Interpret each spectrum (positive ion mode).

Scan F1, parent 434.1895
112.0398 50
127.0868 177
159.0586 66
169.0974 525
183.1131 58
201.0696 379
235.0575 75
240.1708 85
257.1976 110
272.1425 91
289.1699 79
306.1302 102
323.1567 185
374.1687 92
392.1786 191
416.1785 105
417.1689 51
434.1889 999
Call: Ion C17H32N5O4S2+, likely [M+H]+ of C17H31N5O4S2; structure open. Elutes at 0.8 min.
Assigned peaks: m/z 434.1889 C17H32N5O4S2+ precursor; m/z 416.1785 C17H30N5O3S2+ (loss of H2O); m/z 392.1786 C15H30N5O3S2+ (loss of C2H2O); m/z 374.1687 C15H28N5O2S2+ (loss of C2H4O2); m/z 323.1567 C12H27N4O2S2+ (loss of C5H5NO2); m/z 306.1302 C12H24N3O2S2+ (loss of C5H8N2O2); m/z 289.1699 C12H25N4O2S+ (loss of C5H7NO2S); m/z 272.1425 C12H22N3O2S+ (loss of C5H10N2O2S); m/z 257.1976 C12H25N4O2+ (loss of C5H7NO2S2); m/z 240.1708 C12H22N3O2+ (loss of C5H10N2O2S2); m/z 183.1131 C9H15N2O2+; m/z 169.0974 C8H13N2O2+; m/z 159.0586 C6H11N2OS+; m/z 127.0868 C6H11N2O+; m/z 112.0398 C5H6NO2+

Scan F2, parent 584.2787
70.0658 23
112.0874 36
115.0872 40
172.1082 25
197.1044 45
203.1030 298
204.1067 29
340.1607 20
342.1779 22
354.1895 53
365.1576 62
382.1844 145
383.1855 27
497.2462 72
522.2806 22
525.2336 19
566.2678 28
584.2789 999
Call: Best ion formula, uncertain: C23H38N9O9+. Elutes at 0.9 min.
Assigned peaks: m/z 584.2789 C23H38N9O9+ precursor; m/z 566.2678 C23H36N9O8+ (loss of H2O); m/z 525.2336 C22H33N6O9+ (loss of CH5N3); m/z 522.2806 C22H36N9O6+ (loss of CH2O3); m/z 497.2462 C20H33N8O7+ (loss of C3H5NO2); m/z 340.1607 C13H26NO9+; m/z 203.1030 C8H15N2O4+; m/z 197.1044 C8H13N4O2+; m/z 172.1082 C7H14N3O2+; m/z 115.0872 C5H11N2O+; m/z 112.0874 C5H10N3+; m/z 70.0658 C4H8N+
Structure candidates for C23H37N9O9 [M+H]+, most likely first: 12% N=C(N)NCCCC(NC(=O)CNC(=O)CNC(=O)C1CCC(=O)N1)C(=O)N1CCCC1C(=O)NC(CO)C(=O)O (in silico); 88% other

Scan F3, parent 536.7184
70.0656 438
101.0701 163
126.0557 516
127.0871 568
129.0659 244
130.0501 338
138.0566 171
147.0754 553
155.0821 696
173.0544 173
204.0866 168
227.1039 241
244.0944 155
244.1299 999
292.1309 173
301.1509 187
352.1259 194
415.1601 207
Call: Fragments with one fitting formula: 155.0821 C7H11N2O2+, 130.0501 C5H8NO3+, 129.0659 C5H9N2O2+, 127.0871 C6H11N2O+, 126.0557 C6H8NO2+, 70.0656 C4H8N+. Often a marker: 70.0656 (proline immonium); isomers are possible. Elutes at 0.9 min.

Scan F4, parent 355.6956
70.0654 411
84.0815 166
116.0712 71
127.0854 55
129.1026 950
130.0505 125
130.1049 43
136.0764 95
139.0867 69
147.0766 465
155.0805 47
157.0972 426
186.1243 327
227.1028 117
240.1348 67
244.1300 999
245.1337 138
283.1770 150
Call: Fragments with one fitting formula: 147.0766 C5H11N2O3+, 136.0764 C8H10NO+, 130.0505 C5H8NO3+, 129.1026 C6H13N2O+, 116.0712 C5H10NO2+, 84.0815 C5H10N+, 70.0654 C4H8N+. Often a marker: 84.0815 (lysine or pipecolate immonium), 70.0654 (proline immonium); isomers are possible. Elutes at 0.9 min.

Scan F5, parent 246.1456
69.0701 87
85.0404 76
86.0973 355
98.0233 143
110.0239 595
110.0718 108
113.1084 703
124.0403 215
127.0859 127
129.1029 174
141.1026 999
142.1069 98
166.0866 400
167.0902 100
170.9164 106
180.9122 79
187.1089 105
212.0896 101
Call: [M+H]+ of C10H19N3O4; a weak lead is Asn-Leu, CC(C)CC(NC(=O)C(N)CC(N)=O)C(=O)O or something close to it. Likely class: Carboxylic acids and derivatives. Elutes at 0.9 min.
Assigned peaks: m/z 187.1089 C8H15N2O3+ (loss of C2H5NO); m/z 166.0866 C9H12NO2+ (loss of CH8N2O2); m/z 141.1026 C7H13N2O+ (loss of C3H7NO3); m/z 129.1029 C6H13N2O+ (loss of C4H7NO3); m/z 124.0403 C6H6NO2+ (loss of C4H14N2O2); m/z 113.1084 C6H13N2+ (loss of C4H7NO4); m/z 110.0718 C5H8N3+ (loss of C5H12O4); m/z 110.0239 C5H4NO2+ (loss of C5H16N2O2); m/z 98.0233 C4H4NO2+ (loss of C6H16N2O2); m/z 86.0973 C5H12N+ (loss of C5H8N2O4); m/z 85.0404 C3H5N2O+ (loss of C7H15NO3); m/z 69.0701 C5H9+ (loss of C5H11N3O4)
Structure candidates for C10H19N3O4 [M+H]+, most likely first: 62% Asn-Leu, CC(C)CC(NC(=O)C(N)CC(N)=O)C(=O)O; 4% Asparaginyl-Isoleucine, CCC(C)C(NC(=O)C(N)CC(N)=O)C(=O)O; 34% other

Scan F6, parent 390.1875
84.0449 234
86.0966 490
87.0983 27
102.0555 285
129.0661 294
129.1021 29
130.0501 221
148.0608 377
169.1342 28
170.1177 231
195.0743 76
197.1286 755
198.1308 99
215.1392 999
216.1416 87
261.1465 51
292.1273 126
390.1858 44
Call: [M+H]+ of C16H27N3O8; a weak lead is Glu-Leu-Glu, CC(C)CC(NC(=O)C(N)CCC(=O)O)C(=O)NC(CCC(=O)O)C(=O)O or something close to it. Likely class: Polypeptides. Elutes at 0.9 min.
Assigned peaks: m/z 390.1858 C16H28N3O8+ precursor; m/z 261.1465 C11H21N2O5+ (loss of C5H7NO3); m/z 215.1392 C10H19N2O3+ (loss of C6H9NO5); m/z 197.1286 C10H17N2O2+ (loss of C6H11NO6); m/z 170.1177 C9H16NO2+; m/z 148.0608 C5H10NO4+; m/z 130.0501 C5H8NO3+; m/z 129.0661 C5H9N2O2+; m/z 102.0555 C4H8NO2+; m/z 86.0966 C5H12N+; m/z 84.0449 C4H6NO+
Structure candidates for C16H27N3O8 [M+H]+, most likely first: 61% Glu-Leu-Glu, CC(C)CC(NC(=O)C(N)CCC(=O)O)C(=O)NC(CCC(=O)O)C(=O)O; 4% Glu-Ile-Glu, CCC(C)C(NC(=O)C(N)CCC(=O)O)C(=O)NC(CCC(=O)O)C(=O)O; 35% other

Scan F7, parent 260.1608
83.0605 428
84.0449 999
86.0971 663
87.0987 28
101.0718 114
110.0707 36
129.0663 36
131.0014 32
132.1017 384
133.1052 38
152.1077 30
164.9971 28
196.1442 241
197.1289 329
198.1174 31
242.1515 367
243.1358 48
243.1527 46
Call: [M+H]+ of C11H21N3O4; a weak lead is Gln-Leu, CC(C)CC(NC(=O)C(N)CCC(N)=O)C(=O)O or something close to it. Likely class: Carboxylic acids and derivatives. Elutes at 1.0 min.
Assigned peaks: m/z 243.1358 C11H19N2O4+ (loss of NH3); m/z 242.1515 C11H20N3O3+ (loss of H2O); m/z 197.1289 C10H17N2O2+ (loss of CH5NO2); m/z 196.1442 C10H18N3O+ (loss of CH2O2 + H2O); m/z 132.1017 C6H14NO2+ (loss of C5H8N2O2); m/z 101.0718 C4H9N2O+ (loss of C7H13NO3); m/z 86.0971 C5H12N+ (loss of C6H10N2O4); m/z 84.0449 C4H6NO+ (loss of C7H16N2O3); m/z 83.0605 C4H7N2+ (loss of C7H15NO4)
Structure candidates for C11H21N3O4 [M+H]+, most likely first: 55% Gln-Leu, CC(C)CC(NC(=O)C(N)CCC(N)=O)C(=O)O; 5% Gln-Ile, CCC(C)C(NC(=O)C(N)CCC(N)=O)C(=O)O; 40% other

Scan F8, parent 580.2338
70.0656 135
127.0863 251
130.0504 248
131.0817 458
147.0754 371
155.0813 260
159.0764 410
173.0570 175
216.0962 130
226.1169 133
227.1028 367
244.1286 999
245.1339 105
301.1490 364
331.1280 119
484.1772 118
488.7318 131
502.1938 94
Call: Fragments with one fitting formula: 159.0764 C6H11N2O3+, 131.0817 C5H11N2O2+, 130.0504 C5H8NO3+, 70.0656 C4H8N+. Elutes at 1.0 min.

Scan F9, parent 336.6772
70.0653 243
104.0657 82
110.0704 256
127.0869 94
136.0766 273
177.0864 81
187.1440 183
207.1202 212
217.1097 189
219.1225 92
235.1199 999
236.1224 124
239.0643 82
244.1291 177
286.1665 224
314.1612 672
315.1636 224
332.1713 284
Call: Fragments with one fitting formula: 136.0766 C8H10NO+, 127.0869 C6H11N2O+, 70.0653 C4H8N+. Often a marker: 136.0766 (tyrosine immonium), 70.0653 (proline immonium); isomers are possible. Elutes at 1.1 min.

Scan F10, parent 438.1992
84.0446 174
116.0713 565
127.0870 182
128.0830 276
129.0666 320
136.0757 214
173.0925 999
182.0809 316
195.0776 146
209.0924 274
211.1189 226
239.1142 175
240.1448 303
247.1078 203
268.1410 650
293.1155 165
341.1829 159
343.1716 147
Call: Best ion formula, uncertain: C19H28N5O7+. Elutes at 1.1 min.
Assigned peaks: m/z 341.1829 C15H25N4O5+ (loss of C4H3NO2); m/z 293.1155 C14H17N2O5+ (loss of C5H11N3O2); m/z 247.1078 C13H15N2O3+ (loss of C6H13N3O4); m/z 240.1448 C9H22NO6+ (loss of C10H6N4O); m/z 209.0924 C10H13N2O3+; m/z 195.0776 C9H11N2O3+; m/z 182.0809 C9H12NO3+; m/z 173.0925 C7H13N2O3+; m/z 136.0757 C8H10NO+; m/z 129.0666 C5H9N2O2+; m/z 128.0830 C5H10N3O+; m/z 127.0870 C6H11N2O+; m/z 116.0713 C5H10NO2+; m/z 84.0446 C4H6NO+
Structure candidates for C19H27N5O7 [M+H]+, most likely first: 10% NC(=O)CCC(N)C(=O)NC(CCC(N)=O)C(=O)NC(Cc1ccc(O)cc1)C(=O)O; 5% Cc1cc(O)cc(C(NC(=O)CCC(NC(=O)C(N)CCC(N)=O)C(N)=O)C(=O)O)c1; 85% other

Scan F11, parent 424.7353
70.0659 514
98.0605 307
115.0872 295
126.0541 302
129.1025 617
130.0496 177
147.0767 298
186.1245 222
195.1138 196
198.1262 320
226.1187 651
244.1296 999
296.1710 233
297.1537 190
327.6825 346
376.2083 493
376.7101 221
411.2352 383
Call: Fragments with one fitting formula: 147.0767 C5H11N2O3+, 130.0496 C5H8NO3+, 129.1025 C6H13N2O+, 115.0872 C5H11N2O+, 98.0605 C5H8NO+, 70.0659 C4H8N+. Often a marker: 70.0659 (proline immonium); isomers are possible. Elutes at 1.1 min.

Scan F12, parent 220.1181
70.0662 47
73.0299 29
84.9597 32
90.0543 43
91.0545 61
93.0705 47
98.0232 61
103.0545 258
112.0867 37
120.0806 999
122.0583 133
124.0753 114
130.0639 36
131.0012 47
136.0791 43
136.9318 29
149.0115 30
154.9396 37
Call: Likely pantothenic acid, CC(C)(CO)C(O)C(=O)NCCC(=O)O (C9H17NO5, [M+H]+). A better scan would help confirm this. Elutes at 1.2 min.
Assigned peaks: m/z 124.0753 C7H10NO+ (loss of C2H8O4); m/z 120.0806 C8H10N+ (loss of CH8O5); m/z 103.0545 C8H7+ (loss of CH11NO5); m/z 98.0232 C4H4NO2+ (loss of C5H14O3); m/z 93.0705 C7H9+ (loss of C2H9NO5); m/z 91.0545 C7H7+ (loss of C2H11NO5); m/z 90.0543 C3H8NO2+ (loss of C6H10O3); m/z 70.0662 C4H8N+ (loss of C5H10O5)
Structure candidates for C9H17NO5 [M+H]+, most likely first: 83% pantothenic acid, CC(C)(CO)C(O)C(=O)NCCC(=O)O; 17% other

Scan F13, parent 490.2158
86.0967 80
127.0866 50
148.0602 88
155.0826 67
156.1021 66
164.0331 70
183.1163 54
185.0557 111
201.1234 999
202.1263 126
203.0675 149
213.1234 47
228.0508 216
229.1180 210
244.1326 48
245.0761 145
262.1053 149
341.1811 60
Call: Fragments with one fitting formula: 86.0967 C5H12N+. Elutes at 1.3 min.

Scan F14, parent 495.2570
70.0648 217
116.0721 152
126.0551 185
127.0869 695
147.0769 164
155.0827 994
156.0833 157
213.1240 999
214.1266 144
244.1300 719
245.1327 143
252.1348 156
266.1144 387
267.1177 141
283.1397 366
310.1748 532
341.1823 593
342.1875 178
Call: Best ion formula, uncertain: C22H35N6O7+. A better scan would help confirm this. Elutes at 1.3 min.
Assigned peaks: m/z 341.1823 C15H25N4O5+ (loss of C7H10N2O2); m/z 266.1144 C12H16N3O4+; m/z 252.1348 C12H18N3O3+; m/z 244.1300 C10H18N3O4+; m/z 213.1240 C10H17N2O3+; m/z 155.0827 C7H11N2O2+; m/z 147.0769 C5H11N2O3+; m/z 127.0869 C6H11N2O+; m/z 126.0551 C6H8NO2+; m/z 70.0648 C4H8N+

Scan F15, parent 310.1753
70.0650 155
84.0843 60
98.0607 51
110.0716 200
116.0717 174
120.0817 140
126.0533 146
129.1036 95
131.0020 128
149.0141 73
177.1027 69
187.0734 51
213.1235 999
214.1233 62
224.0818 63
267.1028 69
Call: [M+H]+ of C15H23N3O4; a weak lead is Pro-Pro-Pro, O=C(O)C1CCCN1C(=O)C1CCCN1C(=O)C1CCCN1 or something close to it. Elutes at 1.5 min.
Assigned peaks: m/z 214.1233 C14H16NO+ (loss of CH8N2O3); m/z 213.1235 C10H17N2O3+ (loss of C5H7NO); m/z 177.1027 C10H13N2O+ (loss of C5H11NO3); m/z 129.1036 C6H13N2O+ (loss of C9H11NO3); m/z 120.0817 C8H10N+ (loss of C7H14N2O4); m/z 116.0717 C5H10NO2+ (loss of C10H14N2O2); m/z 110.0716 C5H8N3+; m/z 98.0607 C5H8NO+; m/z 70.0650 C4H8N+
Structure candidates for C15H23N3O4 [M+H]+, most likely first: 59% Pro-Pro-Pro, O=C(O)C1CCCN1C(=O)C1CCCN1C(=O)C1CCCN1; 41% other

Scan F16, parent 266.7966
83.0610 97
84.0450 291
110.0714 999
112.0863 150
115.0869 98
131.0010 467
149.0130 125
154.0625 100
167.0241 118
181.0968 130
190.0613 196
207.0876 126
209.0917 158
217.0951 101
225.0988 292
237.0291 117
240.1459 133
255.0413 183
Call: Not annotated. Elutes at 1.5 min.

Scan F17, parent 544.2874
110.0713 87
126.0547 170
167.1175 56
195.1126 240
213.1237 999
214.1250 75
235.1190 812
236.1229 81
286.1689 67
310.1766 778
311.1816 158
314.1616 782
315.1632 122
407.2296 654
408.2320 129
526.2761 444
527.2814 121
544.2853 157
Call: Neutral losses: H2O to 526.2761. Fragments with one fitting formula: 110.0713 C5H8N3+. Elutes at 1.5 min.

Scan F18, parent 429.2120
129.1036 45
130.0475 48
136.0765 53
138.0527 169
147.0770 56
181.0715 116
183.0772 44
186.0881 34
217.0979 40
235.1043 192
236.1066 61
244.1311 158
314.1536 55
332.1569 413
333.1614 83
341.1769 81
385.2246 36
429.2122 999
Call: Fragments with one fitting formula: 147.0770 C5H11N2O3+, 136.0765 C8H10NO+. Elutes at 1.5 min.

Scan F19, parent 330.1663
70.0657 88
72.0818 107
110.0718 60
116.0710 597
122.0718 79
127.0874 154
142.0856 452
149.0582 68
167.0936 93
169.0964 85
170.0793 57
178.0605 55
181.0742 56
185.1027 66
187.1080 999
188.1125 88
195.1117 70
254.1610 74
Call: Likely Asp-Val-Pro, CC(C)C(NC(=O)C(N)CC(=O)O)C(=O)N1CCCC1C(=O)O or a close isomer (C14H23N3O6, [M+H]+). Elutes at 1.6 min.
Assigned peaks: m/z 187.1080 C8H15N2O3+ (loss of C6H9NO3); m/z 127.0874 C6H11N2O+; m/z 122.0718 C6H8N3+; m/z 116.0710 C5H10NO2+; m/z 110.0718 C5H8N3+; m/z 72.0818 C4H10N+; m/z 70.0657 C4H8N+
Structure candidates for C14H23N3O6 [M+H]+, most likely first: 71% Asp-Val-Pro, CC(C)C(NC(=O)C(N)CC(=O)O)C(=O)N1CCCC1C(=O)O; 29% other

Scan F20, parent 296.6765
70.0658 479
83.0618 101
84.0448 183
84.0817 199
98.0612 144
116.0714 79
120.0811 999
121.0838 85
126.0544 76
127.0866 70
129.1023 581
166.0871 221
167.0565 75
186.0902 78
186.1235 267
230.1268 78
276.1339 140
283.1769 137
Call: Fragments with one fitting formula: 84.0817 C5H10N+, 84.0448 C4H6NO+, 70.0658 C4H8N+. Often a marker: 84.0817 (lysine or pipecolate immonium), 84.0448 (glutamate or glutamine fragment), 70.0658 (proline immonium); isomers are possible. Elutes at 1.6 min.

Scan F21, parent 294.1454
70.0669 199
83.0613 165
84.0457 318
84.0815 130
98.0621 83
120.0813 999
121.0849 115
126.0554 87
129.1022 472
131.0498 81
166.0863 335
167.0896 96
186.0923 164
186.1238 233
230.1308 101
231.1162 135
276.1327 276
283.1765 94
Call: Likely Gln-Phe, NC(=O)CCC(N)C(=O)NC(Cc1ccccc1)C(=O)O or a close isomer (C14H19N3O4, [M+H]+). Elutes at 1.6 min.
Assigned peaks: m/z 186.1238 C8H16N3O2+ (loss of C6H4O2); m/z 186.0923 C12H12NO+ (loss of C2H8N2O3); m/z 166.0863 C9H12NO2+ (loss of C5H8N2O2); m/z 131.0498 C9H7O+ (loss of C5H13N3O3); m/z 129.1022 C6H13N2O+ (loss of C8H7NO3); m/z 126.0554 C6H8NO2+ (loss of C8H12N2O2); m/z 120.0813 C8H10N+ (loss of C6H10N2O4); m/z 84.0815 C5H10N+; m/z 84.0457 C4H6NO+; m/z 83.0613 C4H7N2+
Structure candidates for C14H19N3O4 [M+H]+, most likely first: 70% Gln-Phe, NC(=O)CCC(N)C(=O)NC(Cc1ccccc1)C(=O)O; 30% other

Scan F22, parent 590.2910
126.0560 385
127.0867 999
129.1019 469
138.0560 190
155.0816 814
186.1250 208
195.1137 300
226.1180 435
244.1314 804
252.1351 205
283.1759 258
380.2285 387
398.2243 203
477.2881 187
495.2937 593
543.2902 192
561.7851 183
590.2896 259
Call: Fragments with one fitting formula: 138.0560 C7H8NO2+, 126.0560 C6H8NO2+. Elutes at 1.7 min.

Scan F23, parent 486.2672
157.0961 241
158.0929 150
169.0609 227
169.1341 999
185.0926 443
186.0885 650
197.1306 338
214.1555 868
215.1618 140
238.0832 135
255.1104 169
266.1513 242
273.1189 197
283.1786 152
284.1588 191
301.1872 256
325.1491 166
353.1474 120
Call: Fragments with one fitting formula: 169.1341 C9H17N2O+, 169.0609 C7H9N2O3+, 158.0929 C6H12N3O2+. Elutes at 1.7 min.

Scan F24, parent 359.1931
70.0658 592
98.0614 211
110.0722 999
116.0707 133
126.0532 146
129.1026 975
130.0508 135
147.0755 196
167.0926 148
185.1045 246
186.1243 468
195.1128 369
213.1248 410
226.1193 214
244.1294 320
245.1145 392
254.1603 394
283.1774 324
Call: Best ion formula, uncertain: C15H27N4O6+. Elutes at 1.7 min.
Assigned peaks: m/z 283.1774 C13H23N4O3+ (loss of C2H4O3); m/z 254.1603 C10H24NO6+ (loss of C5H3N3); m/z 245.1145 C10H17N2O5+ (loss of C5H10N2O); m/z 244.1294 C10H18N3O4+ (loss of C5H9NO2); m/z 226.1193 C10H16N3O3+ (loss of C5H11NO3); m/z 213.1248 C10H17N2O3+ (loss of C5H10N2O3); m/z 195.1128 C10H15N2O2+ (loss of C5H12N2O4); m/z 186.1243 C8H16N3O2+ (loss of C7H11NO4); m/z 185.1045 C7H13N4O2+ (loss of C8H14O4); m/z 130.0508 C5H8NO3+; m/z 129.1026 C6H13N2O+; m/z 126.0532 C4H6N4O+•; m/z 116.0707 C5H10NO2+; m/z 110.0722 C5H8N3+; m/z 98.0614 C5H8NO+; m/z 70.0658 C4H8N+
Structure candidates for C15H26N4O6 [M+H]+, most likely first: 12% CC(C)(O)C(N)C(=O)N1CCCC1C(=O)NC(CCC(N)=O)C(=O)O (in silico); 88% other

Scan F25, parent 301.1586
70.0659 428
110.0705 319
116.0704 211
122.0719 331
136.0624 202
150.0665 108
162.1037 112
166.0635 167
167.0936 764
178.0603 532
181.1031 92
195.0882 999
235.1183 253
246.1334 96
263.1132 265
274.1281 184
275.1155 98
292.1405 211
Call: Fragments with one fitting formula: 116.0704 C5H10NO2+, 70.0659 C4H8N+. Often a marker: 70.0659 (proline immonium); isomers are possible. Elutes at 1.9 min.

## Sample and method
Source: Homo sapiens
Mass spectrometer: maXis
Sample: material: saliva; treatment: before tooth brushing; time: time point 1; extract: methanol
Dataset: SEED - Saliva Metabolomics
MassIVE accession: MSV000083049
